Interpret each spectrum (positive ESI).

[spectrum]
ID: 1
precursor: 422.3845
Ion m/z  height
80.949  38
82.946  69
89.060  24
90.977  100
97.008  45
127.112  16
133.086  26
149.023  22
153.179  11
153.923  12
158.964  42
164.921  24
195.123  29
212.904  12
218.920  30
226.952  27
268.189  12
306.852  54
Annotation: Ion formula probably C23H52NO5+. The call may need more than this one scan. Some main peaks are unassigned, so the spectrum may be mixed. The spectrum may be mixed. Eluted at 226 s. CE 27.5.

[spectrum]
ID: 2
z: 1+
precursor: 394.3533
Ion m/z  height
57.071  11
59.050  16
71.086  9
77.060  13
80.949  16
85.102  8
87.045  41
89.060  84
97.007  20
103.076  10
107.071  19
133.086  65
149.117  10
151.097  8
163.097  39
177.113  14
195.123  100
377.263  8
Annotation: Ion formula probably C21H48NO5+. Estimated probability 0.66. Eluted at 227 s. CE 27.5.
Fragment ions: 57.071 C4H9+; 59.050 C3H7O+; 71.086 C5H11+; 77.060 C3H9O2+; 85.102 C6H13+; 87.045 C4H7O2+; 103.076 C5H11O2+; 107.071 C4H11O3+; 149.117 C7H17O3+; 151.097 C6H15O4+; 163.097 C7H15O4+; 195.123 C8H19O5+
Structure candidates for C21H44O5 [M+NH4]+, most likely first: 2-[2-[2-(2-tridecoxyethoxy)ethoxy]ethoxy]ethanol, CCCCCCCCCCCCCOCCOCCOCCOCCO, p=0.14; none of these, p=0.86

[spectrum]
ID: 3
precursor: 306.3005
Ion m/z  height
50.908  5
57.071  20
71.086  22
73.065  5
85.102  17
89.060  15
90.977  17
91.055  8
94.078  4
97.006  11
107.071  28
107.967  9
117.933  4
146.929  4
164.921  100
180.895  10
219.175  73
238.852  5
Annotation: Likely formula C17H36O3 ([M+NH4]+, ion C17H40NO3+). Some main peaks are unassigned, so the spectrum may be mixed. Eluted at 228 s. CE 27.5.

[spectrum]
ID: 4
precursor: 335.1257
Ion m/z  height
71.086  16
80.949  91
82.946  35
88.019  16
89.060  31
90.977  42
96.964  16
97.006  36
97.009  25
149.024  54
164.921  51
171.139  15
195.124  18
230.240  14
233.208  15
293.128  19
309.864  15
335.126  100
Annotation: Composition C19H20NaO4+; not identified further. Another ion of the same compound would help confirm this. Some main peaks are unassigned, so the spectrum may be mixed. The spectrum may be mixed. Eluted at 228 s. CE 27.5.

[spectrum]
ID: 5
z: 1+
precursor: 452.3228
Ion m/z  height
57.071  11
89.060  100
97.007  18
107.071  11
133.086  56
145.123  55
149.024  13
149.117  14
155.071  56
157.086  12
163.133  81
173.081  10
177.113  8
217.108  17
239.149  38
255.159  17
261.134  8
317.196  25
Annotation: [M+NH4]+ of C22H42O8, probably Bis[2-(2-butoxyethoxy)ethyl] hexandioate, CCCCOCCOCCOC(=O)CCCCC(=O)OCCOCCOCCCC. Estimated probability 0.71. Eluted at 229 s. CE 27.5.
Fragment ions: 57.071 C4H9+ (piece *CCCC); 89.060 C4H9O2+; 107.071 C4H11O3+; 133.086 C6H13O3+; 145.123 C8H17O2+ (piece *CCOCCOCCCC); 149.024 C8H5O3+; 149.117 C7H17O3+; 155.071 C8H11O3+; 157.086 C8H13O3+; 163.133 C8H19O3+ (piece *OCCOCCOCCCC); 173.081 C8H13O4+; 177.113 C8H17O4+; 217.108 C10H17O5+; 239.149 C10H23O6+
Structure candidates for C22H42O8 [M+NH4]+, most likely first: Bis[2-(2-butoxyethoxy)ethyl] hexandioate, CCCCOCCOCCOC(=O)CCCCC(=O)OCCOCCOCCCC, p=0.71; none of these, p=0.29

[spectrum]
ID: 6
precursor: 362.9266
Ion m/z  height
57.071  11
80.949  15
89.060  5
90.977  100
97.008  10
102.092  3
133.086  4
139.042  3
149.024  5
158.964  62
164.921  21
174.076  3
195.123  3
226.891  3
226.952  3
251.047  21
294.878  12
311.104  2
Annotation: Probably not a sample metabolite as such: salt cluster ion, C5H5O10Na6+. Estimated probability 0.94. The spectrum may be mixed. Eluted at 229 s. CE 27.5.

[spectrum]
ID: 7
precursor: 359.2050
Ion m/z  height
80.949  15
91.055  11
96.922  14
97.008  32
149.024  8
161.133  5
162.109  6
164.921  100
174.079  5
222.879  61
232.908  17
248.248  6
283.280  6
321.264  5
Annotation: By mass alone: 161.133 C12H17+, 91.055 C7H7+. The spectrum may be mixed. Eluted at 230 s. CE 27.5.

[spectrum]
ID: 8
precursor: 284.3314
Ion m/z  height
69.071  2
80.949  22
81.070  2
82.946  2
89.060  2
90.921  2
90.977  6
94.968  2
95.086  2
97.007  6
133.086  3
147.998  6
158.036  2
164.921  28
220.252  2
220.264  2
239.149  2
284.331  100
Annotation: By mass alone: 81.070 C6H9+, 69.071 C5H9+. The spectrum may be mixed. Eluted at 230 s. CE 27.5.

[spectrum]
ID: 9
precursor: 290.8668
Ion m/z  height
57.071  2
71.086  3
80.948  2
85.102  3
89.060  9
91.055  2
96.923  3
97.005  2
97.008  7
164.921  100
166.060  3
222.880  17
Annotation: Likely inorganic or metal-containing ion. Estimated probability 0.80. The spectrum may be mixed. Eluted at 231 s. CE 27.5.

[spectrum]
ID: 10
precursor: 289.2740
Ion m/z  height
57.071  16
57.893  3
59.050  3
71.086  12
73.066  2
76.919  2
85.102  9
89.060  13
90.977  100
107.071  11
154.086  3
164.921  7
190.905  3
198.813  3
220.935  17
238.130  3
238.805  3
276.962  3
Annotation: Likely formula C17H36O3 ([M+H]+, ion C17H37O3+). Some main peaks are unassigned, so the spectrum may be mixed. The spectrum may be mixed. Eluted at 231 s. CE 27.5.

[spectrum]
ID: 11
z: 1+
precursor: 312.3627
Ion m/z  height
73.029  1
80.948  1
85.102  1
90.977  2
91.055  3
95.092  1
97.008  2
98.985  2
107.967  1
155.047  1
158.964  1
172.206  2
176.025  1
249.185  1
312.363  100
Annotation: By mass alone: 172.206 C11H26N+, 91.055 C7H7+, 85.102 C6H13+, 73.029 C3H5O2+. Commonly read as 91.055 (benzyl or tropylium), though other structures fit. Eluted at 231 s. CE 27.5.

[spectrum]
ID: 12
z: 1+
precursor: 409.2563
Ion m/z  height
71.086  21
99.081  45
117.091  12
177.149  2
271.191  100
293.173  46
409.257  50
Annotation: [M+Na]+ of C21H38O6, probably Tricaproin (C6:0), CCCCCC(=O)OCC(COC(=O)CCCCC)OC(=O)CCCCC. Class: Glycerolipids. Estimated probability 0.71. Eluted at 232 s. CE 27.5.
Fragment ions: 71.086 C5H11+ (piece *CCCCC); 99.081 C6H11O+ (piece *C(=O)CCCCC); 117.091 C6H13O2+ (piece *OC(=O)CCCCC); 271.191 C15H27O4+; 293.173 C15H26NaO4+; 409.257 precursor
Structure candidates for C21H38O6 [M+Na]+, most likely first: Tricaproin (C6:0), CCCCCC(=O)OCC(COC(=O)CCCCC)OC(=O)CCCCC, p=0.71; 2,3-bis(2-methylpentanoyloxy)propyl 2-methylpentanoate, CCCC(C)C(=O)OCC(COC(=O)C(C)CCC)OC(=O)C(C)CCC, p=0.04; 2,3-bis(2-ethylbutanoyloxy)propyl 2-ethylbutanoate, CCC(CC)C(=O)OCC(COC(=O)C(CC)CC)OC(=O)C(CC)CC, p=0.04; none of these, p=0.21

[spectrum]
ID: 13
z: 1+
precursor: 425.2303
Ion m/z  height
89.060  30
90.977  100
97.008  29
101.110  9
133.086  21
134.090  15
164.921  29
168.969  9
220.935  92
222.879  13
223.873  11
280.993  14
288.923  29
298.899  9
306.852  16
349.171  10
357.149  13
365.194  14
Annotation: Composition C21H38KO6+; not identified further. Another ion of the same compound would help confirm this. Some main peaks are unassigned, so the spectrum may be mixed. Eluted at 232 s. CE 27.5.

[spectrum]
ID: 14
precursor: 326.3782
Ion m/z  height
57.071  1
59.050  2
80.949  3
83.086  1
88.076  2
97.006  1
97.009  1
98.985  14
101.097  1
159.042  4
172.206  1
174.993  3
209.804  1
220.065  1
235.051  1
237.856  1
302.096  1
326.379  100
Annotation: By mass alone: 172.206 C11H26N+, 101.097 C6H13O+, 88.076 C4H10NO+, 83.086 C6H11+, 59.050 C3H7O+. Eluted at 233 s. CE 27.5.

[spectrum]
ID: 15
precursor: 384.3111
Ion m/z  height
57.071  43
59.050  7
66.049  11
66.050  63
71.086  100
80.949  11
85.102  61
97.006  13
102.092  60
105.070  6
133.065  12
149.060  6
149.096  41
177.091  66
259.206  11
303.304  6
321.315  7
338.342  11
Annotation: Ion formula probably C22H42NO4+. Estimated probability 0.82. Eluted at 233 s. CE 27.5.
Fragment ions: 57.071 C4H9+; 59.050 C3H7O+; 71.086 C5H11+; 85.102 C6H13+; 105.070 C8H9+; 133.065 C9H9O+; 149.060 C9H9O2+; 149.096 C10H13O+; 177.091 C11H13O2+

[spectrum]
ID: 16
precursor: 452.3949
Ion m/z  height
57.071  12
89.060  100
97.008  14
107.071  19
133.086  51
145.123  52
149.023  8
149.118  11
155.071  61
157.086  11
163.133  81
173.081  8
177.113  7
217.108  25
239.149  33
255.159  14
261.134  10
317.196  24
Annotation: Likely formula C24H50O6 ([M+NH4]+, ion C24H54NO6+). Estimated probability 0.79. The spectrum may be mixed. Eluted at 234 s. CE 27.5.
Fragment ions: 57.071 C4H9+; 107.071 C4H11O3+; 145.123 C8H17O2+; 149.118 C7H17O3+; 155.071 C8H11O3+; 157.086 C8H13O3+; 163.133 C8H19O3+; 173.081 C8H13O4+; 239.149 C10H23O6+
Structure candidates for C24H50O6 [M+NH4]+, most likely first: CCCCCCCCCCCCCCOCCOCCOCCOCCOCCO, p=0.19; CCCCCCCCCCOCCOCCOCCOCCOCCOCCCC, p=0.09; none of these, p=0.72

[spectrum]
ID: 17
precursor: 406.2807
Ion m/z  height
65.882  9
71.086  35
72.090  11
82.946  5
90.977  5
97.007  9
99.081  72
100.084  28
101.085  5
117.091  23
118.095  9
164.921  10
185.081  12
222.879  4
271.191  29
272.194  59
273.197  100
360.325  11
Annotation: Likely formula C20H36O7 ([M+NH4]+, ion C20H40NO7+). Some main peaks are unassigned, so the spectrum may be mixed. The spectrum may be mixed. Eluted at 235 s. CE 27.5.

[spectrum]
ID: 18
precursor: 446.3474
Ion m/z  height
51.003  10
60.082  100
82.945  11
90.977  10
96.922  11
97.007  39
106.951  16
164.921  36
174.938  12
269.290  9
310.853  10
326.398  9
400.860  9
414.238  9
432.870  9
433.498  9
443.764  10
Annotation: Ion formula probably C22H49NNaO6+. Another ion of the same compound would help confirm this. Some main peaks are unassigned, so the spectrum may be mixed. Eluted at 236 s. CE 27.5.

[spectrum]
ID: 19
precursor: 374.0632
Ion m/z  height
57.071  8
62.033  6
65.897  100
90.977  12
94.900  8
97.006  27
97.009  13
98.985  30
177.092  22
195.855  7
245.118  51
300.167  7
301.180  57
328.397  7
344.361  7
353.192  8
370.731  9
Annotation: Likely inorganic or metal-containing ion. This scan alone may not settle the call. Estimated probability 0.78. Eluted at 238 s. CE 27.5.

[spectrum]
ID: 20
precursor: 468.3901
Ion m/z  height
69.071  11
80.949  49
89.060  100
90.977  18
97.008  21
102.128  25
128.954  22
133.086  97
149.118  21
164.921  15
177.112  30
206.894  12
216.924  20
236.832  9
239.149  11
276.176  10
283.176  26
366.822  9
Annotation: Ion formula probably C24H54NO7+. Class: Organooxygen compounds. Estimated probability 0.81. Eluted at 239 s. CE 27.5.
Fragment ions: 69.071 C5H9+; 149.118 C7H17O3+; 239.149 C10H23O6+; 283.176 C12H27O7+

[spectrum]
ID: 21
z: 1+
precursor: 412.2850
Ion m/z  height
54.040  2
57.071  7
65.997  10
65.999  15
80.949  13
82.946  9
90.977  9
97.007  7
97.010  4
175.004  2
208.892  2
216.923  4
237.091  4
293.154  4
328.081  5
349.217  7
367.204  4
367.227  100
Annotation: Neutral losses: C2H7N to 367.227. By mass alone: 57.071 C4H9+. Candidate ion formulas, none certain: C26H38NO3+ (score 0.18, explains 28%). Eluted at 240 s. CE 27.5.

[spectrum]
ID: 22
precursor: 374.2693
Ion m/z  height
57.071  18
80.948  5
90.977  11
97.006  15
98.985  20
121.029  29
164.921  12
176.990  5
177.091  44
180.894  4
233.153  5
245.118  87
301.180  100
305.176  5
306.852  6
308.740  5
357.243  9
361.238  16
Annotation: Likely formula C23H32O3 ([M+NH4]+, ion C23H36NO3+). Estimated probability 0.71. Eluted at 240 s. CE 27.5.
Fragment ions: 57.071 C4H9+; 121.029 C7H5O2+; 177.091 C11H13O2+; 245.118 C15H17O3+; 301.180 C19H25O3+; 357.243 C23H33O3+

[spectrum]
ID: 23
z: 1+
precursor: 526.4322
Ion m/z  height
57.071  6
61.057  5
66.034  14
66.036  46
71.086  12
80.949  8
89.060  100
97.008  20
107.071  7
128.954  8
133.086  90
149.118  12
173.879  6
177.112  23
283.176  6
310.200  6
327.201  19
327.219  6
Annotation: Likely formula C27H56O8 ([M+NH4]+, ion C27H60NO8+). Class: Organooxygen compounds. Estimated probability 0.88. Eluted at 240 s. CE 27.5.
Fragment ions: 57.071 C4H9+; 71.086 C5H11+; 107.071 C4H11O3+; 149.118 C7H17O3+; 283.176 C12H27O7+; 327.201 C14H31O8+
Structure candidates for C27H56O8 [M+NH4]+, most likely first: CCCCCCCCCCCCCOCCOCCOCCOCCOCCOCCOCCO, p=0.26; CC(C)CCCCCCCCCCOCCOCCOCCOCCOCCOCCOCCO, p=0.07; CCCCCCCCCCCC(C)OCCOCCOCCOCCOCCOCCOCCO (in silico), p=0.04; none of these, p=0.63

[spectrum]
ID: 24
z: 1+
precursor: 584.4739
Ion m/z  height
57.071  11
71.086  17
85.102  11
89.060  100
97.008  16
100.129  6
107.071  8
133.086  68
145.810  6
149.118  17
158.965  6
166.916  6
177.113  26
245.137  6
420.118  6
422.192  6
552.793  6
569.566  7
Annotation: Tentatively CCCCCCCCCCCCCCOCCOCCOCCOCCOCCOCCOCCOCCO or a related isomer (C30H62O9, [M+NH4]+). Class: Organooxygen compounds. Estimated probability 0.54. Eluted at 241 s. CE 27.5.
Fragment ions: 57.071 C4H9+; 71.086 C5H11+; 85.102 C6H13+; 89.060 C4H9O2+; 107.071 C4H11O3+; 133.086 C6H13O3+; 149.118 C7H17O3+; 177.113 C8H17O4+
Structure candidates for C30H62O9 [M+NH4]+, most likely first: CCCCCCCCCCCCCCOCCOCCOCCOCCOCCOCCOCCOCCO, p=0.54; none of these, p=0.46

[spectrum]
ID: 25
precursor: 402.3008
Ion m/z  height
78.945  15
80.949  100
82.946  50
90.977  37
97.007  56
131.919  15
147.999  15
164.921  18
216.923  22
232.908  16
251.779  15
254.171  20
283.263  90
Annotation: Ion formula probably C25H40NO3+. Some main peaks are unassigned, so the spectrum may be mixed. Eluted at 241 s. CE 27.5.

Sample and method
Sample origin: Homo sapiens
MS platform: Thermo Q Exactive Orbitrap
Preparation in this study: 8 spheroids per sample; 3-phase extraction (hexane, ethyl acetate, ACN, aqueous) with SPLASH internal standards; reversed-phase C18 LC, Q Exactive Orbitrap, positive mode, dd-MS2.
Sample metadata: method: hexane phase; reversed phase C18; positive mode; time: day 19; treatment: adipogenic differentiation cocktail; strain: TERT-hWA; material: Adipocyte spheroids; extract: hexane phase
Title: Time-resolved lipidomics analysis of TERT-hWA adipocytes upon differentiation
